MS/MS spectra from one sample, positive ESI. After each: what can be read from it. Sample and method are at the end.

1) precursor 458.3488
>20%	458.347 [C25H48NO6+ precursor] 454.296 441.323 [C25H45O6+ loss of NH3] 315.181 [C16H27O6+ loss of C9H21N] 313.274 [C19H37O3+ loss of C6H11NO3]
<20%	414.321 [C23H44NO5+ loss of C2H4O] 400.355 397.295 [C23H41O5+ loss of C2H7NO] 312.296 291.233 282.278 271.156 247.205 [C17H27O+] 209.117 [C12H17O3+] 177.111 165.090 [C10H13O2+] 133.086 89.060
Annotation: Ion C25H48NO6+, likely [M+NH4]+ of C25H44O6; structure open. Likely class: Benzene and substituted derivatives. This scan alone may not settle the call. Estimated probability 0.89. Elutes at 95 s.
Structure candidates for C25H44O6 [M+NH4]+, most likely first: CCCCCCC(C)(C)c1ccc(OCCOCCOCCOCCOCCO)cc1 40%; CCCCCCCCCc1ccc(OCCOCCOCCOCCOCCO)cc1 5%; CCC(C)CCC(CC)c1ccc(OCCOCCOCCOCCOCCO)cc1 3%; CCCCCC(C)(CC)c1ccc(OCCOCCOCCOCCOCCO)cc1 3%; not listed 49%

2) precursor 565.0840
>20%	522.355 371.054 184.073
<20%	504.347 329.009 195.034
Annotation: Tentative composition C16H27N2O16P2+. Much of the strong signal is not assigned to this ion. Elutes at 96 s.

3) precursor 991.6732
>20%	991.678 [C48H101N2O14P2+ precursor]
<20%	988.545 599.442 [C29H64N2O8P+] 522.354 496.340 478.331 184.073 [C5H15NO4P+]
Annotation: Tentatively the lipid LPC 16:0 (C24H50NO7P, [2M+H]+). Another ion of the same compound would help confirm this. Estimated probability 0.67. Elutes at 100 s.

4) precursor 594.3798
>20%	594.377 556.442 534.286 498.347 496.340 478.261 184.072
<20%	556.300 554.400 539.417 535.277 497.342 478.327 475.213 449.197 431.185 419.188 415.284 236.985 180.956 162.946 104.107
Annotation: Tentative composition C29H57NO9P+. This scan alone may not settle the call. Elutes at 103 s.

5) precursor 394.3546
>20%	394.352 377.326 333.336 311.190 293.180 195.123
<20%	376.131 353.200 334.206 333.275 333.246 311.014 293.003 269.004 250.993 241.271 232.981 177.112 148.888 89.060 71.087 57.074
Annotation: Tentative composition C21H48NO5+. Elutes at 104 s.

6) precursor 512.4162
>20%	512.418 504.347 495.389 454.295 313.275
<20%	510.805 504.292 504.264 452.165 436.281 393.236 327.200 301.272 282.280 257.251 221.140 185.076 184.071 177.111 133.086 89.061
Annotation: Ion C26H58NO8+, likely [M+NH4]+ of C26H54O8; structure open. Elutes at 105 s.

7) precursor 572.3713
>20%	572.373 [C30H55NO7P+ precursor] 522.357 [C26H53NO7P+ loss of C4H2] 504.347 [C26H51NO6P+ loss of C4H4O] 184.073 [C5H15NO4P+]
<20%	445.274 339.290 [C21H39O3+]
Annotation: Likely the lipid LPC 22:4 (C30H54NO7P, [M+H]+). This scan alone may not settle the call. Estimated probability 0.73. Elutes at 106 s.

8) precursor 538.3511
>20%	538.352 [C26H53NO8P+ precursor] 389.306 [C25H41O3+ loss of CH12NO5P] 184.073 [C5H15NO4P+]
<20%	530.328 480.307 [C23H47NO7P+ loss of C3H6O] 344.198 343.195 339.291 [C21H39O3+ loss of C5H14NO5P]
Annotation: Ion C26H53NO8P+, likely [M+H]+ of C26H52NO8P; structure open. Likely class: Glycerophospholipids. Estimated probability 0.81. Elutes at 108 s.

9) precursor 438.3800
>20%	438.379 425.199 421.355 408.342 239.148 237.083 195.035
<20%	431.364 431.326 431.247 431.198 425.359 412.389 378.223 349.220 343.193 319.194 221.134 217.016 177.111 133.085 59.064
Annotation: Composition C23H52NO6+; not identified further. This scan alone may not settle the call. Much of the strong signal is not assigned to this ion. Elutes at 110 s.

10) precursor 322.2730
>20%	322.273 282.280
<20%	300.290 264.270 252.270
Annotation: Tentative composition C20H36NO2+. This scan alone may not settle the call. Estimated probability 0.84. Elutes at 111 s.

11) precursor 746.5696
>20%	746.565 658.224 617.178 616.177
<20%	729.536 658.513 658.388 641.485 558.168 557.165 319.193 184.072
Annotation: Tentative composition C41H81NO8P+. Much of the strong signal is not assigned to this ion. Elutes at 116 s.

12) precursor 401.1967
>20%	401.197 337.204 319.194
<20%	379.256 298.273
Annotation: Formula candidates: C24H25N4O2+ (61% of fragment height). Elutes at 117 s.

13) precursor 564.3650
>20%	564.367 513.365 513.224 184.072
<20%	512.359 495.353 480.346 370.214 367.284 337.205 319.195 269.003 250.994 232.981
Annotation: Tentative composition C28H55NO8P+. This scan alone may not settle the call. Elutes at 118 s.

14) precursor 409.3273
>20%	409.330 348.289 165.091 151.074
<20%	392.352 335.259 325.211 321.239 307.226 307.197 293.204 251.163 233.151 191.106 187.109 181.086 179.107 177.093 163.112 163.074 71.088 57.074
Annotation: Not annotated. Elutes at 121 s.

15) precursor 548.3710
>20%	548.373 [C28H55NO7P+ precursor] 532.338 [C27H51NO7P+ loss of CH4] 473.265
<20%	530.361 [C28H53NO6P+ loss of H2O] 512.365 489.234 327.289 [C20H39O3+] 184.073 [C5H15NO4P+]
Annotation: Ion C28H55NO7P+, likely [M+H]+ of C28H54NO7P; structure open. Likely class: Glycerophospholipids. Estimated probability 0.71. Elutes at 122 s.

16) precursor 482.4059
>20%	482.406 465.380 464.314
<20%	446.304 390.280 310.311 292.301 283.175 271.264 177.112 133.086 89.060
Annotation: Tentatively CCCCCCCCCCCCCOCCOCCOCCOCCOCCOCCO or a related isomer (C25H52O7, [M+NH4]+). Elutes at 130 s.

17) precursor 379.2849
>20%	379.286 [C23H39O4+ precursor] 360.364 287.238 [C20H31O+ loss of C3H8O3]
<20%	361.273 [C23H37O3+ loss of H2O] 360.190 319.199 315.210 314.211 305.248 [C20H33O2+ loss of C3H6O2] 297.203 269.226 [C20H29+ loss of C3H10O4] 259.243 [C19H31+ loss of C4H8O4] 245.228 240.270 203.180 [C15H23+ loss of C8H16O4] 199.148 [C15H19+ loss of C8H20O4] 189.164 [C14H21+ loss of C9H18O4] 185.131 175.147 171.117 [C13H15+] 161.131 149.023 [C8H5O3+]
Annotation: Ion C23H39O4+, likely [M+H]+ of C23H38O4; structure open. This scan alone may not settle the call. Estimated probability 0.84. Elutes at 132 s.

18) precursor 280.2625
>20%	280.264 [C18H34NO+ precursor] 263.237 [C18H31O+ loss of NH3] 245.226 [C18H29+ loss of H2O + NH3]
<20%	245.238 238.154 202.051 189.163 184.168 [C11H22NO+ loss of C7H12] 175.146 165.164 [C12H21+ loss of C6H13NO] 163.149 [C12H19+ loss of C6H15NO] 161.132 151.149 [C11H19+ loss of C7H15NO] 150.026 149.131 149.023 147.114 133.101 [C10H13+ loss of C8H21NO] 95.087 81.072 69.073 55.058
Annotation: Tentative composition C18H34NO+. Estimated probability 0.66. Elutes at 134 s.

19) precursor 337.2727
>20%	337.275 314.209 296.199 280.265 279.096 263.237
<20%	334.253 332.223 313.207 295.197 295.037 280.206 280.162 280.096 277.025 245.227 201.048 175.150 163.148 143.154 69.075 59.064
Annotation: Tentative composition C21H37O3+. This scan alone may not settle the call. Much of the strong signal is not assigned to this ion. Elutes at 134 s.

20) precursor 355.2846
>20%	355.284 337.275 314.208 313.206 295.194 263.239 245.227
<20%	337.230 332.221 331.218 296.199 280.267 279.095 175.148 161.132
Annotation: Tentative composition C21H39O4+. This scan alone may not settle the call. Much of the strong signal is not assigned to this ion. Elutes at 134 s.

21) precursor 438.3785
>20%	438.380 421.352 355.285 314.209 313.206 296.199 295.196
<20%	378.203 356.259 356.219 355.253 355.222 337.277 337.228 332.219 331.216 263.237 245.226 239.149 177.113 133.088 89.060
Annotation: Composition C23H52NO6+; not identified further. This scan alone may not settle the call. Much of the strong signal is not assigned to this ion. Elutes at 135 s.

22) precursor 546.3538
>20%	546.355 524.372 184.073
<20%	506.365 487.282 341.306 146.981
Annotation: Composition C26H54NNaO7P+; not identified further. Elutes at 138 s.

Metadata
Sample origin: Rattus norvegicus
Preparation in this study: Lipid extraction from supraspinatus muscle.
Material: supraspinatus muscle
Health: rotator cuff tear
Time: 30 days after surgery
Setting: right shoulder
Dataset: Metabolomics Workbench ST000666 - GNPS - Rat Rotator Cuff Lipidomics
Accession: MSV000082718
